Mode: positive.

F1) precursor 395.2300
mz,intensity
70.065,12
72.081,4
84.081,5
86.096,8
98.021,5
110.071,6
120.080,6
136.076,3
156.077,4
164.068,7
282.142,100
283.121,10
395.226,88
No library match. Formula: undetermined. Fragments with one fitting formula: 120.080 C8H10N+, 110.071 C5H8N3+, 86.096 C5H12N+, 70.065 C4H8N+. It comes off at 186 s.

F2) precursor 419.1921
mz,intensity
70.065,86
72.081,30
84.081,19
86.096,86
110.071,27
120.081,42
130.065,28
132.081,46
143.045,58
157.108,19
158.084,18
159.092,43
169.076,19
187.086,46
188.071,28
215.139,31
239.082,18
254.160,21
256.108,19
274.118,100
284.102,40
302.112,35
Tentatively CC(C)C(NC(=O)C(Cc1c[nH]c2ccccc12)NC(=O)C(N)CC(=O)O)C(=O)O or a related isomer (C20H26N4O6, [M+H]+). Likely class: Polypeptides. It comes off at 185 s.
Annotated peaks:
  302.112 = C15H16N3O4+
  284.102 = C15H14N3O3+
  274.118 = C14H16N3O3+
  256.108 = C14H14N3O2+
  239.082 = C14H11N2O2+
  215.139 = C10H19N2O3+
  188.071 = C11H10NO2+
  187.086 = C11H11N2O+
  169.076 = C11H9N2+
  159.092 = C10H11N2+
  158.084 = C10H10N2+•
  157.108 = C6H13N4O+
  143.045 = C5H7N2O3+
  132.081 = C9H10N+
  130.065 = C9H8N+
  120.081 = C8H10N+
  110.071 = C5H8N3+
  86.096 = C5H12N+
  84.081 = C5H10N+
  72.081 = C4H10N+
  70.065 = C4H8N+
Candidates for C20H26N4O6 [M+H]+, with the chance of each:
  CC(C)C(NC(=O)C(Cc1c[nH]c2ccccc12)NC(=O)C(N)CC(=O)O)C(=O)O (58%)
  not listed (42%)

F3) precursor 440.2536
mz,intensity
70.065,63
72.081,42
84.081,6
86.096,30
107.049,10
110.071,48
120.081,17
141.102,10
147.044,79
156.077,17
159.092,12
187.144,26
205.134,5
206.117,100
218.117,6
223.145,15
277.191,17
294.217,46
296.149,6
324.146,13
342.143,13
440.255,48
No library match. Ranked ion formulas (unconfirmed): C25H34N3O4+ 0.78. The first would be C25H33N3O4 as [M+H]+. Assuming C25H34N3O4+: assigned ions: 294.217 C16H28N3O2+, 277.191 C16H25N2O2+, 223.145 C12H19N2O2+, 218.117 C13H16NO2+, 206.117 C12H16NO2+, 205.134 C12H17N2O+, 187.144 C9H19N2O2+, 159.092 C10H11N2+, 156.077 C6H10N3O2+, 147.044 C9H7O2+, 141.102 C7H13N2O+, 120.081 C8H10N+, 110.071 C5H8N3+, 107.049 C7H7O+, 86.096 C5H12N+, 84.081 C5H10N+, 72.081 C4H10N+, 70.065 C4H8N+. It comes off at 189 s.

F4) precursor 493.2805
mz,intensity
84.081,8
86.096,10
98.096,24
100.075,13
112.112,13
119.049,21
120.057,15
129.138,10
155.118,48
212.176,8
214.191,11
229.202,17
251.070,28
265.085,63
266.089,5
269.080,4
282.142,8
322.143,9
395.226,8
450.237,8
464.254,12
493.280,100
Tentatively O=C1C2c3cc(ccc3OC2c2ccc(O)cc2)C2CC(O)=NCCCN1CCCCNCCCN2 or a related isomer (C28H36N4O4, [M+H]+). Likely class: 2-arylbenzofuran flavonoids. It comes off at 188 s.
Annotated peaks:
  493.280 = C28H37N4O4+ precursor
  464.254 = C27H34N3O4+ (loss of CH3N)
  450.237 = C26H32N3O4+ (loss of C2H5N)
  322.143 = C20H20NO3+
  269.080 = C16H13O4+
  265.085 = C17H13O3+
  251.070 = C16H11O3+
  229.202 = C11H25N4O+
  214.191 = C11H24N3O+
  212.176 = C11H22N3O+
  155.118 = C8H15N2O+
  129.138 = C7H17N2+
  120.057 = C8H8O+•
  119.049 = C8H7O+
  112.112 = C7H14N+
  100.075 = C5H10NO+
  98.096 = C6H12N+
  86.096 = C5H12N+
  84.081 = C5H10N+
Candidates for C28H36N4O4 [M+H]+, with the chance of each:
  O=C1C2c3cc(ccc3OC2c2ccc(O)cc2)C2CC(O)=NCCCN1CCCCNCCCN2 (35%)
  O=C1CC2NCCCNCCCCN(CCCN1)C(=O)C=Cc1ccc(O)c(c1)Oc1ccc2cc1 (12%)
  O=C1CC2NCCCNCCCCN(CCCN1)C(=O)C1c3c(cccc32)OC1c1ccc(O)cc1 (11%)
  O=C1CC2NCCCCNCCCN(CCCN1)C(=O)C1c3cc2ccc3OC1c1ccc(O)cc1 (6%)
  not listed (36%)

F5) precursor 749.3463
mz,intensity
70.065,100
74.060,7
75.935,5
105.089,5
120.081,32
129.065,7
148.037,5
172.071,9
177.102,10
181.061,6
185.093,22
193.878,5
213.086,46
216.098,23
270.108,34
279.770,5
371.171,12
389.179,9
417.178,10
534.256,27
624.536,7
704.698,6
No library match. Formula: undetermined. Fragments with one fitting formula: 172.071 C6H10N3O3+, 120.081 C8H10N+, 74.060 C3H8NO+, 70.065 C4H8N+. It comes off at 180 s.

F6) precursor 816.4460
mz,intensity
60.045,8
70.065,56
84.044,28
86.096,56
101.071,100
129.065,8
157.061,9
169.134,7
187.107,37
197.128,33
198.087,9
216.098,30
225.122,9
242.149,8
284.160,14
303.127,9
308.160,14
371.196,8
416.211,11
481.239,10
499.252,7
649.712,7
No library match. Formula: undetermined. Fragments with one fitting formula: 169.134 C9H17N2O+, 157.061 C6H9N2O3+, 129.065 C5H9N2O2+, 101.071 C4H9N2O+, 86.096 C5H12N+, 84.044 C4H6NO+, 70.065 C4H8N+, 60.045 C2H6NO+. It comes off at 187 s.

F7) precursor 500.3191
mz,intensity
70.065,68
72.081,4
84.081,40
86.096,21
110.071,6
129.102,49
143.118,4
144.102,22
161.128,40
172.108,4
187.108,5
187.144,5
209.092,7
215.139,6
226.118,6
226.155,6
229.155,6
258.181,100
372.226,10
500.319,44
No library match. Formula: undetermined. Fragments with one fitting formula: 161.128 C7H17N2O2+, 144.102 C7H14NO2+, 129.102 C6H13N2O+, 110.071 C5H8N3+, 86.096 C5H12N+, 84.081 C5H10N+, 70.065 C4H8N+. It comes off at 184 s.

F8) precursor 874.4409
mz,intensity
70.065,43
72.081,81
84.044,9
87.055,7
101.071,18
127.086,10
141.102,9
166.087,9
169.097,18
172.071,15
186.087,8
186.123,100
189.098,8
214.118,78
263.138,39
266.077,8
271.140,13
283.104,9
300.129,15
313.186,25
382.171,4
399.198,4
Tentative composition C39H60N11O12+. It comes off at 187 s.
Annotated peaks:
  300.129 = C10H22NO9+
  271.140 = C11H19N4O4+
  266.077 = C11H12N3O5+
  263.138 = C14H19N2O3+
  214.118 = C9H16N3O3+
  189.098 = C6H13N4O3+
  186.123 = C8H16N3O2+
  186.087 = C7H12N3O3+
  172.071 = C6H10N3O3+
  169.097 = C8H13N2O2+
  166.087 = C9H12NO2+
  141.102 = C7H13N2O+
  127.086 = C6H11N2O+
  101.071 = C4H9N2O+
  87.055 = C3H7N2O+
  84.044 = C4H6NO+
  72.081 = C4H10N+
  70.065 = C4H8N+

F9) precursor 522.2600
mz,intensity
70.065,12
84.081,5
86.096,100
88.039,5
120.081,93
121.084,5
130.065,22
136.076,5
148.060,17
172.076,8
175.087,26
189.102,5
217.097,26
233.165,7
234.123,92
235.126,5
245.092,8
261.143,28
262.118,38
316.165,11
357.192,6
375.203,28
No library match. Formula: undetermined. Fragments with one fitting formula: 136.076 C8H10NO+, 130.065 C9H8N+, 120.081 C8H10N+, 88.039 C3H6NO2+, 86.096 C5H12N+, 84.081 C5H10N+, 70.065 C4H8N+. It comes off at 183 s.

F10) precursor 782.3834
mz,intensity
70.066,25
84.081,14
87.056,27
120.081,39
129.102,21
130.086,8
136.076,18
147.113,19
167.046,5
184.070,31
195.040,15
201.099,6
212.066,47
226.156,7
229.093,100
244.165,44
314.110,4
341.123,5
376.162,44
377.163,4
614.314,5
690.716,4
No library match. Formula: undetermined. Fragments with one fitting formula: 147.113 C6H15N2O2+, 130.086 C6H12NO2+, 129.102 C6H13N2O+, 120.081 C8H10N+, 87.056 C3H7N2O+, 84.081 C5H10N+, 70.066 C4H8N+. It comes off at 181 s.

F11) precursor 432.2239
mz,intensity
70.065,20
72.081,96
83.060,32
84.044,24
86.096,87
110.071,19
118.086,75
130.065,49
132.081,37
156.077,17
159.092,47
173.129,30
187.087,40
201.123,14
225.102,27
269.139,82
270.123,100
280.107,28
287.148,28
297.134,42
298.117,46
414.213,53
Tentative composition C21H30N5O5+. It comes off at 182 s.
Annotated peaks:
  414.213 = C21H28N5O4+ (loss of H2O)
  298.117 = C16H16N3O3+
  297.134 = C16H17N4O2+
  287.148 = C12H21N3O5+•
  270.123 = C15H16N3O2+
  269.139 = C15H17N4O+
  225.102 = C14H13N2O+
  201.123 = C9H17N2O3+
  187.087 = C11H11N2O+
  173.129 = C8H17N2O2+
  159.092 = C10H11N2+
  156.077 = C6H10N3O2+
  132.081 = C9H10N+
  130.065 = C9H8N+
  118.086 = C5H12NO2+
  110.071 = C5H8N3+
  86.096 = C5H12N+
  84.044 = C4H6NO+
  83.060 = C4H7N2+
  72.081 = C4H10N+
  70.065 = C4H8N+

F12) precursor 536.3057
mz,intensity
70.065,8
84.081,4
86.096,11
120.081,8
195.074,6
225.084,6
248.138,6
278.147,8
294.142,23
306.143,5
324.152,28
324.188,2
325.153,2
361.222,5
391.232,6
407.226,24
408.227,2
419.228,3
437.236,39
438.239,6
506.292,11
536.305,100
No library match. Formula: undetermined. Fragments with one fitting formula: 120.081 C8H10N+, 86.096 C5H12N+, 84.081 C5H10N+, 70.065 C4H8N+. It comes off at 185 s.

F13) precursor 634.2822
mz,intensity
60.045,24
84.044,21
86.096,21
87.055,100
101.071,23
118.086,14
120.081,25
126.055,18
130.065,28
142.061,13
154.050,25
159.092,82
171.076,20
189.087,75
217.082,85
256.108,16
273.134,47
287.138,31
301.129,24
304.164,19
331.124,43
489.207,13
Tentative composition C28H40N7O10+. It comes off at 182 s.
Annotated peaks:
  331.124 = C12H19N4O7+
  287.138 = C16H19N2O3+
  256.108 = C14H14N3O2+
  217.082 = C8H13N2O5+
  189.087 = C7H13N2O4+
  171.076 = C7H11N2O3+
  159.092 = C10H11N2+
  154.050 = C7H8NO3+
  142.061 = C5H8N3O2+
  130.065 = C9H8N+
  126.055 = C6H8NO2+
  120.081 = C8H10N+
  118.086 = C5H12NO2+
  101.071 = C4H9N2O+
  87.055 = C3H7N2O+
  86.096 = C5H12N+
  84.044 = C4H6NO+
  60.045 = C2H6NO+

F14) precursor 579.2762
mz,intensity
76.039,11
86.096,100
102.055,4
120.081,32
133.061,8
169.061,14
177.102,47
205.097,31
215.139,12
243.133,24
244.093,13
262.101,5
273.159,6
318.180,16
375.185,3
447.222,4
Ion C26H39N6O9+, likely [M+H]+ of C26H38N6O9; structure open. It comes off at 182 s.
Annotated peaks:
  318.180 = C17H24N3O3+
  273.159 = C16H21N2O2+
  244.093 = C9H14N3O5+
  243.133 = C11H19N2O4+
  215.139 = C10H19N2O3+
  205.097 = C11H13N2O2+
  177.102 = C10H13N2O+
  169.061 = C7H9N2O3+
  133.061 = C4H9N2O3+
  120.081 = C8H10N+
  86.096 = C5H12N+
  76.039 = C2H6NO2+

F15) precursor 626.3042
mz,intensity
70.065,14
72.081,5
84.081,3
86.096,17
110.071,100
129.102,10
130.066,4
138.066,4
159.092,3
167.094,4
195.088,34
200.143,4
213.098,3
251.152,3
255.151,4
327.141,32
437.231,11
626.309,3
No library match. Formula: undetermined. Fragments with one fitting formula: 129.102 C6H13N2O+, 110.071 C5H8N3+, 86.096 C5H12N+, 70.065 C4H8N+. It comes off at 184 s.

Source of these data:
Sample origin: Mus musculus
Mass spectrometer: Q Exactive
Study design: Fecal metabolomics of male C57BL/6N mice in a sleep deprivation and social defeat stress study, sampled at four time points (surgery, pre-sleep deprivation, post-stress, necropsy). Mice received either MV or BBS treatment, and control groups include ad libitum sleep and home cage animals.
Sample metadata: sleep: sleep deprivation; method: C18 reverse phase, positive mode, Q Exactive; time: necropsy; latitude and longitude as deposited: 42.06 N, 87.67 W; material: stool; treatment: MV; extract: methanol-water (1:1); strain: C57BL/6N
Dataset: ONR Primary - Stool
